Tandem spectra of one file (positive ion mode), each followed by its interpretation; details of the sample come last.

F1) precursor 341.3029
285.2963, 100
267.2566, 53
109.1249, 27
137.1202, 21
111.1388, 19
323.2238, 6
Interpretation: Tentative composition C21H41O3+. This scan alone may not settle the call. Elutes at 3973 s.

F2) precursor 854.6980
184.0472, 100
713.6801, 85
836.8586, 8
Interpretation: Tentative composition C50H97NO7P+. This scan alone may not settle the call. Elutes at 3936 s.

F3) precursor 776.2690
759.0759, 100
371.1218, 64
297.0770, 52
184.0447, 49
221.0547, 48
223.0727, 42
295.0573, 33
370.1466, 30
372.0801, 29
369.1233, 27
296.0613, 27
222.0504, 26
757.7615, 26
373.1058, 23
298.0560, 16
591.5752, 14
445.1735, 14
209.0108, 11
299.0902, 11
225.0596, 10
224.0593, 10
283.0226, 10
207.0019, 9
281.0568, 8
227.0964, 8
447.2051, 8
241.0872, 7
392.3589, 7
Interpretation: Likely siloxane background ion. This scan alone may not settle the call. Confidence 0.90. Elutes at 3980 s.

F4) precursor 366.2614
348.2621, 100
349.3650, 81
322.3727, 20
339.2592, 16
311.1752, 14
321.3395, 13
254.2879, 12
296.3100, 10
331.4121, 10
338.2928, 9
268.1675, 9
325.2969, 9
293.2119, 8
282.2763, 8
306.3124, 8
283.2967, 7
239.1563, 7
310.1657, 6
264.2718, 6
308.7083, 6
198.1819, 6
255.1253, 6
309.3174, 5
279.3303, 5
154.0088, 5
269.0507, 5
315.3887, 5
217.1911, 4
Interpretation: Tentative composition C21H36NO4+. Elutes at 3969 s.

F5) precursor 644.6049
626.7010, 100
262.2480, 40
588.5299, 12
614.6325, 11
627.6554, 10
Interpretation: Likely inorganic or metal-containing ion. Confidence 0.65. Elutes at 3976 s.

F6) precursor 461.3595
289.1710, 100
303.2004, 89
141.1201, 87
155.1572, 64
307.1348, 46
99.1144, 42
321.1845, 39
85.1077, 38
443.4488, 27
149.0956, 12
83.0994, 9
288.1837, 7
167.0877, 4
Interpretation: Composition C29H49O4+; not identified further. This scan alone may not settle the call. Some main peaks are unassigned, so the spectrum may be mixed. Elutes at 3942 s.

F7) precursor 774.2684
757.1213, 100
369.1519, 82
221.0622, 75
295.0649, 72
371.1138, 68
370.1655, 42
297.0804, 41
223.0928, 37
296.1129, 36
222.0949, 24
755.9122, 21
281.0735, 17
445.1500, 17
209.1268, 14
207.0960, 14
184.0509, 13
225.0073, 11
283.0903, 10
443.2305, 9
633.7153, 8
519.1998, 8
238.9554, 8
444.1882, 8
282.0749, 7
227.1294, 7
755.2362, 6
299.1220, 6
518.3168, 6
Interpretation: Likely siloxane background ion. This scan alone may not settle the call. Confidence 0.93. Elutes at 3982 s.

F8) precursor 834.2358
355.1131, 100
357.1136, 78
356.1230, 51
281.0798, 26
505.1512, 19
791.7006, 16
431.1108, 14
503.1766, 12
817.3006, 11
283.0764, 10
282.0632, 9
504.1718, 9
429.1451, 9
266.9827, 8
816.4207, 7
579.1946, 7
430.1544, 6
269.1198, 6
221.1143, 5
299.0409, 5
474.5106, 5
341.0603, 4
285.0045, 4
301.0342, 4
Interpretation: Likely siloxane background ion. This scan alone may not settle the call. Confidence 0.93. Elutes at 3963 s.

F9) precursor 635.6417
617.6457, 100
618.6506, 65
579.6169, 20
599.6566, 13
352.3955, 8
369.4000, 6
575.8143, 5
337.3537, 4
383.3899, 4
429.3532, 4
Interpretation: Tentative composition C41H83N2O2+. Another ion of the same compound would help confirm this. Elutes at 3953 s.

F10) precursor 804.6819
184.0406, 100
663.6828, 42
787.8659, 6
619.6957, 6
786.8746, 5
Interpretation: Tentative composition C46H95NO7P+. This scan alone may not settle the call. Elutes at 3985 s.

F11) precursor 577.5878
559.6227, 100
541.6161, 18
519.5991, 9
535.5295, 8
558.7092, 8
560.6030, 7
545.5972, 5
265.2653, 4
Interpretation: Tentative composition C39H77O2+. This scan alone may not settle the call. Elutes at 3959 s.

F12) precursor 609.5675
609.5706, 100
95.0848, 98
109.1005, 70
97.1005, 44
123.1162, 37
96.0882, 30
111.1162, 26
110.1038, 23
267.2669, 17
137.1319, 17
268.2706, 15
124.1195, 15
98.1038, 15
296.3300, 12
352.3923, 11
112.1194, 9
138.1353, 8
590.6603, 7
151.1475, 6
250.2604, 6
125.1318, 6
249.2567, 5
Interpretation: Tentative composition C39H75O4+. What was isolated is the M+2 isotope of that ion. Confidence 0.55. Elutes at 3973 s.

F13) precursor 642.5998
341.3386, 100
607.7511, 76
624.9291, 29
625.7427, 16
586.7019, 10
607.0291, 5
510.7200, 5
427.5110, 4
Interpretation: Tentative composition C39H80NO5+. Elutes at 3967 s.

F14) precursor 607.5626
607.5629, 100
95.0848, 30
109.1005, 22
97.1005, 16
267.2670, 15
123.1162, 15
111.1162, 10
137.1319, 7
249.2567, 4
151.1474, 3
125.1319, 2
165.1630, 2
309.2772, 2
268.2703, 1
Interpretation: Composition C39H75O4+; not identified further. Confidence 1.00. Elutes at 3966 s.
Annotated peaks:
  607.5629 C39H75O4+ (precursor)
  309.2772 C20H37O2+
  267.2670 C18H35O+
  249.2567 C18H33+
  165.1630 C12H21+
  151.1474 C11H19+
  137.1319 C10H17+
  125.1319 C9H17+
  123.1162 C9H15+
  111.1162 C8H15+
  109.1005 C8H13+
  97.1005 C7H13+
  95.0848 C7H11+

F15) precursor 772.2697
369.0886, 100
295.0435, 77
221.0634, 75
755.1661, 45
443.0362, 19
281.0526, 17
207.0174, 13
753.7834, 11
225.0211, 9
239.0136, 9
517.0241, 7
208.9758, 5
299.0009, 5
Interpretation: Likely siloxane background ion. This scan alone may not settle the call. Confidence 0.93. Elutes at 3972 s.

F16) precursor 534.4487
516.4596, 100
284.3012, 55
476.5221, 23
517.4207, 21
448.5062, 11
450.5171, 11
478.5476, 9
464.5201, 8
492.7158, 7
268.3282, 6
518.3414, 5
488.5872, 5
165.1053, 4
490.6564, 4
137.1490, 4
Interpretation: Tentative composition C33H60NO4+. Elutes at 3956 s.

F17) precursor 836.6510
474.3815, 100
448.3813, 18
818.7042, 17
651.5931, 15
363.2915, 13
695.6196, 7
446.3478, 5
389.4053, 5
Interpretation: Tentative composition C49H91NO7P+. This scan alone may not settle the call. Confidence 0.76. Elutes at 3934 s.
Annotated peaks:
  651.5931 C44H77NO2+•
  363.2915 C26H37N+•

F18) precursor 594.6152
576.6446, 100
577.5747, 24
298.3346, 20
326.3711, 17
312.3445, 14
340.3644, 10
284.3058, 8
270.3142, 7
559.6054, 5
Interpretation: Composition C39H80NO2+; not identified further. This scan alone may not settle the call. Elutes at 3944 s.

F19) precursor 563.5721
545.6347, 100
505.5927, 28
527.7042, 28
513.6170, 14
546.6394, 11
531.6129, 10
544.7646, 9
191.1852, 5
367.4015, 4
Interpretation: Likely inorganic or metal-containing ion. Confidence 0.65. Elutes at 3937 s.

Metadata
Organism: Homo sapiens
Instrument: LTQ Orbitrap Velos
Sample metadata: method: lipidomics, positive mode, HSS T3 column, LTQ Orbitrap Velos; extract: MPLEx chloroform phase (lipids); time: 12 h; treatment: mock infection; material: primary human microvascular endothelial cells
Data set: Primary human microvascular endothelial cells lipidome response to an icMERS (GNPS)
